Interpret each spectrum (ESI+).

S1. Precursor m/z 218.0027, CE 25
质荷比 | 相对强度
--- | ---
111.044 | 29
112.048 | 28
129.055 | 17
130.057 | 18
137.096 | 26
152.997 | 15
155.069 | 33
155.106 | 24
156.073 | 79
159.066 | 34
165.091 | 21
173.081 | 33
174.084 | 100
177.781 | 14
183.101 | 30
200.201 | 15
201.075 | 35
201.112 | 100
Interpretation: Unknown. RT 484 s.

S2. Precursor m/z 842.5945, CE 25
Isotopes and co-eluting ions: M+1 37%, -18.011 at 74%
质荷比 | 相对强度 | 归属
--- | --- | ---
86.097 | 5 | C5H12N+
146.981 | 2 | 
162.955 | 7 | 
184.073 | 15 | C9H12O4+•
250.253 | 9 | C17H32N+
256.263 | 3 | 
262.252 | 100 | C18H32N+
264.268 | 2 | 
280.263 | 9 | C18H34NO+
488.483 | 4 | 
500.482 | 13 | C34H62NO+
502.497 | 7 | C34H64NO+
518.492 | 17 | C34H64NO2+
783.433 | 9 | 
Interpretation: Tentatively the lipid Hex2Cer 34:2;O2 (C46H85NO13, [M+H-H2O]+). RT 487 s.

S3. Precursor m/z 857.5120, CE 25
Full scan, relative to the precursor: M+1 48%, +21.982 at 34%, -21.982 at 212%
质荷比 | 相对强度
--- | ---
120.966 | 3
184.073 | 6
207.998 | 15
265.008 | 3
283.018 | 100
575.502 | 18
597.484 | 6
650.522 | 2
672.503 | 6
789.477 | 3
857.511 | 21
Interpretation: Composition C43H79NaO13P+; not identified further. RT 491 s.

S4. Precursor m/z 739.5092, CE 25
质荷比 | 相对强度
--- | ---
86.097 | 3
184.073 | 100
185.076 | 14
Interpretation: Tentative composition C41H73NO8P+. The spectrum may be mixed. RT 494 s.

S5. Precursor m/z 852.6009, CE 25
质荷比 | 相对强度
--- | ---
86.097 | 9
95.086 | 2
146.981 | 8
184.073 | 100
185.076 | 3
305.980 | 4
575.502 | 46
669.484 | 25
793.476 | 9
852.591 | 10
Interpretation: Tentatively the lipid PC 40:6;O (C48H84NO9P, [M+H]+). What was isolated is the M+2 isotope of that ion. The spectrum may be mixed. RT 494 s.

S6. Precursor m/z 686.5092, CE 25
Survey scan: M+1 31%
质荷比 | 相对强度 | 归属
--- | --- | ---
86.097 | 3 | 
184.073 | 100 | C5H15NO4P+
686.515 | 6 | C38H73NO7P+ (precursor)
Interpretation: Tentatively the lipid PC 30:1 (C38H74NO8P, [M+H-H2O]+). Another ion of the same compound would help confirm this. RT 496 s.

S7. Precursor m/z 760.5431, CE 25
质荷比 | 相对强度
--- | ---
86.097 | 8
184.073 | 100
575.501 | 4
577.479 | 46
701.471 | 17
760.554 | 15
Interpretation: Fragments with one fitting formula: 86.097 C5H12N+. The spectrum may be mixed. RT 496 s.

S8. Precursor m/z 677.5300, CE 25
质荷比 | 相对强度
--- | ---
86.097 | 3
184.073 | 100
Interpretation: Probably PC O-29:1, C37H74NO7P, as [M+H]+. What was isolated is the M+1 isotope of that ion. RT 498 s.

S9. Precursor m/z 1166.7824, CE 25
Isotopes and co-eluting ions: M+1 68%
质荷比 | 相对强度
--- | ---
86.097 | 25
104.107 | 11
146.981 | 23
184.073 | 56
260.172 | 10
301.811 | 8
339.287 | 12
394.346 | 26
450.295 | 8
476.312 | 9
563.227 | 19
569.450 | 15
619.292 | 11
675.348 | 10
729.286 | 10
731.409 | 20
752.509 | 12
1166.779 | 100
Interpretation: Fragments with one fitting formula: 104.107 C5H14NO+, 86.097 C5H12N+. Commonly read as 104.107 (choline), though other structures fit. RT 501 s.

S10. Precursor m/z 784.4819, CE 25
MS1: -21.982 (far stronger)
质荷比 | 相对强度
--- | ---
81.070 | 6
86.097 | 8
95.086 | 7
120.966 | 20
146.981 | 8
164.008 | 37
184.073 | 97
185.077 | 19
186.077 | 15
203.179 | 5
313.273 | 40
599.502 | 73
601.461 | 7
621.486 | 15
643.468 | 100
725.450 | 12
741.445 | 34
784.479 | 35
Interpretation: Fragments with one fitting formula: 95.086 C7H11+, 86.097 C5H12N+, 81.070 C6H9+. RT 501 s.

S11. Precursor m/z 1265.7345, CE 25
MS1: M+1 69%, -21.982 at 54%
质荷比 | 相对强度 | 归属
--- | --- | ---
86.097 | 1 | 
104.107 | 1 | 
146.981 | 1 | 
184.073 | 1 | C10H11NNaO+
226.067 | 1 | 
388.119 | 1 | C23H18NO5+
544.973 | 1 | 
569.456 | 1 | 
752.519 | 1 | 
900.600 | 17 | C46H87NNaO14+
1062.653 | 5 | 
1265.731 | 100 | C60H110N2NaO24+ (precursor)
Interpretation: Tentative composition C60H110N2NaO24+. Another ion of the same compound would help confirm this. RT 502 s.

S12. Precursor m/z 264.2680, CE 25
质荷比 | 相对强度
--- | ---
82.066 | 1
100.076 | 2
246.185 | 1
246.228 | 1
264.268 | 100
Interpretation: Composition C18H34N+; not identified further. Another ion of the same compound would help confirm this. RT 502 s.

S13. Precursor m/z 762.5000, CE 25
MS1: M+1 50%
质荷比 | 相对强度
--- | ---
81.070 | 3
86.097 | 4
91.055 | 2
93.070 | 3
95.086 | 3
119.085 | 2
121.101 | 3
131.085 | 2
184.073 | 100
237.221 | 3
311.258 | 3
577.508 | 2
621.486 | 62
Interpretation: Tentative composition C41H74NNaO8P+. A better scan would help confirm this. RT 503 s.

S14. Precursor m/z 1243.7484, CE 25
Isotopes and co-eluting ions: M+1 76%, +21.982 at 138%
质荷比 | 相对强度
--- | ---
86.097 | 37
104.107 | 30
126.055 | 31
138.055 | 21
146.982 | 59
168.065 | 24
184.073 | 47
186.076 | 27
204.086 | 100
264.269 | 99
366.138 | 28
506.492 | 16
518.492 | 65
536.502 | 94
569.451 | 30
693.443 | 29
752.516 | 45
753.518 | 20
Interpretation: Fragments with one fitting formula: 138.055 C7H8NO2+, 126.055 C6H8NO2+, 104.107 C5H14NO+, 86.097 C5H12N+. Commonly read as 104.107 (choline), though other structures fit. RT 506 s.

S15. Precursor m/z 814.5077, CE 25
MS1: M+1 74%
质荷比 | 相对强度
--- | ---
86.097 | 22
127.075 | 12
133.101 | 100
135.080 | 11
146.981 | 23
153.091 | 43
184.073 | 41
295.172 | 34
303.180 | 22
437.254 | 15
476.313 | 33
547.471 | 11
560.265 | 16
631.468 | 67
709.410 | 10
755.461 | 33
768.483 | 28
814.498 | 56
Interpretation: Fragments with one fitting formula: 135.080 C9H11O+, 133.101 C10H13+, 127.075 C7H11O2+, 86.097 C5H12N+. RT 507 s.

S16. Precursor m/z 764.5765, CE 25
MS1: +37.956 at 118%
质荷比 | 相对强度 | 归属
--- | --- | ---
86.097 | 4 | C5H12N+
146.981 | 2 | 
184.073 | 100 | C5H15NO4P+
185.076 | 3 | 
575.502 | 3 | 
581.453 | 5 | C31H66O7P+
623.495 | 3 | 
705.445 | 2 | 
Interpretation: Tentatively the lipid PC 33:0;O (C41H82NO9P, [M+H]+). A better scan would help confirm this. RT 510 s.

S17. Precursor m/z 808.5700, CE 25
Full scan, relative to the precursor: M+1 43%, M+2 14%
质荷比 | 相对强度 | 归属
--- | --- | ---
86.097 | 4 | 
184.073 | 100 | C5H15NO4P+
222.089 | 7 | C8H17NO4P+
341.123 | 3 | 
354.130 | 3 | 
550.348 | 4 | 
650.438 | 3 | 
Interpretation: [M+H]+ of C42H82NO11P; a weak lead is CCCCCCCCCCCCCCCC(=O)OCC(COP(=O)([O-])OCC[N+](C)(C)C)OC(=O)CCCCCCCC1OOC(CCCCCCCC)O1 or something close to it. Likely class: Glycerophospholipids. RT 511 s.

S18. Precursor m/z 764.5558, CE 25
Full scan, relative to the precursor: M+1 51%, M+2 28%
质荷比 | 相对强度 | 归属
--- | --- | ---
86.097 | 3 | 
184.073 | 100 | C5H15NO4P+
764.559 | 5 | C44H79NO7P+ (precursor)
Interpretation: Tentative composition C44H79NO7P+. RT 514 s.

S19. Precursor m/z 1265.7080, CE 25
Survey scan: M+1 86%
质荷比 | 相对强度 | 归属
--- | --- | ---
86.097 | 1 | C5H12N+
146.982 | 1 | 
184.073 | 2 | C7H15KNO2+
261.027 | 2 | C10H10KN2O4+
279.038 | 3 | C10H12KN2O5+
321.048 | 1 | C12H14KN2O6+
380.249 | 1 | C29H32+•
404.093 | 1 | C26H14NO4+
423.080 | 3 | 
542.299 | 4 | 
560.128 | 1 | 
619.469 | 1 | 
626.161 | 2 | 
806.387 | 1 | C30H64NO23+
900.576 | 6 | 
1009.468 | 1 | 
1062.628 | 5 | C49H94N2O22+•
1265.710 | 100 | C60H110KN2O23+ (precursor)
Interpretation: [M+K]+ of C60H110N2O23; a weak lead is CCCCCCCCCCCCCC=CC(O)C(COC1OC(CO)C(OC2OC(COC3OC(CO)C(O)C(O)C3NC(C)=O)C(O)C(OC3OC(CO)C(O)C(O)C3O)C2O)C(O)C1O)NC(=O)CCCCCCCCCCCCCCC or something close to it. Another ion of the same compound would help confirm this. RT 518 s.

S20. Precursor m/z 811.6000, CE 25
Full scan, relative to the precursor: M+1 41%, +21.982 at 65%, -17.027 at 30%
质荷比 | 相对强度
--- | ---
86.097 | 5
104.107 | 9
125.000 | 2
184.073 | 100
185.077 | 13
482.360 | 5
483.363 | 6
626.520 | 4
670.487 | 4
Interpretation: Lipid PC 38:4 (C46H84NO8P, [M+H]+); chains and positions are not fixed. What was isolated is the M+1 isotope of that ion. RT 519 s.

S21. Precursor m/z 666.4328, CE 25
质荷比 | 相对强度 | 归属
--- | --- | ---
86.097 | 3 | 
184.073 | 100 | C5H15NO4P+
185.076 | 9 | 
186.077 | 4 | 
666.428 | 8 | C33H65NO10P+ (precursor)
Interpretation: Tentatively the lipid PC 25:1;O2 (C33H64NO10P, [M+H]+). The spectrum may be mixed. RT 524 s.

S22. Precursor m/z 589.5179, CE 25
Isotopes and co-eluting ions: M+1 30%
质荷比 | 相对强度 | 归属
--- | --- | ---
81.070 | 14 | C6H9+
83.086 | 12 | C6H11+
93.070 | 3 | C7H9+
95.086 | 18 | C7H11+
97.101 | 11 | C7H13+
107.086 | 4 | C8H11+
109.101 | 10 | C8H13+
111.117 | 6 | C8H15+
121.101 | 11 | C9H13+
123.117 | 5 | C9H15+
135.117 | 12 | C10H15+
137.132 | 3 | C10H17+
149.132 | 6 | C11H17+
233.226 | 3 | C17H29+
247.242 | 3 | C18H31+
251.236 | 7 | C17H31O+
265.252 | 7 | C18H33O+
589.518 | 100 | C38H69O4+ (precursor)
Interpretation: Tentative composition C38H69O4+. RT 526 s.

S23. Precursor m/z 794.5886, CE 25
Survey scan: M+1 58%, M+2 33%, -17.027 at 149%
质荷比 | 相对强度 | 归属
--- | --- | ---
86.097 | 5 | C5H12N+
162.955 | 6 | 
184.073 | 100 | C5H15NO4P+
224.104 | 7 | C8H19NO4P+
238.083 | 3 | 
313.273 | 2 | 
609.523 | 3 | 
735.435 | 7 | 
Interpretation: C42H85NO10P+; most likely C42H84NO10P as [M+H]+. No structure assigned. Likely class: Glycerophospholipids. RT 526 s.

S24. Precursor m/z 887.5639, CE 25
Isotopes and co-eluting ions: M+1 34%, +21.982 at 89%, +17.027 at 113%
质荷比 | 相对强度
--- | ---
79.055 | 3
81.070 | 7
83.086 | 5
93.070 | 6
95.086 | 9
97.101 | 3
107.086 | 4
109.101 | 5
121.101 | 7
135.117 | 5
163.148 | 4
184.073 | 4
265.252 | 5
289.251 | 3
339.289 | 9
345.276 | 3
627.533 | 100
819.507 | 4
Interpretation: Composition C47H84O13P+; not identified further. RT 528 s.

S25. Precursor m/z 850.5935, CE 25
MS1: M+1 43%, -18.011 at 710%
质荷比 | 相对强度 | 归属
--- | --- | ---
86.097 | 4 | C5H12N+
184.073 | 100 | C5H15NO4P+
590.522 | 3 | 
850.595 | 10 | C48H85NO9P+ (precursor)
Interpretation: C48H85NO9P+; most likely C48H84NO9P as [M+H]+. No structure assigned. RT 530 s.

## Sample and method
Sample origin: Homo sapiens
Instrument: ABI Sciex 6600 TripleTOF
Study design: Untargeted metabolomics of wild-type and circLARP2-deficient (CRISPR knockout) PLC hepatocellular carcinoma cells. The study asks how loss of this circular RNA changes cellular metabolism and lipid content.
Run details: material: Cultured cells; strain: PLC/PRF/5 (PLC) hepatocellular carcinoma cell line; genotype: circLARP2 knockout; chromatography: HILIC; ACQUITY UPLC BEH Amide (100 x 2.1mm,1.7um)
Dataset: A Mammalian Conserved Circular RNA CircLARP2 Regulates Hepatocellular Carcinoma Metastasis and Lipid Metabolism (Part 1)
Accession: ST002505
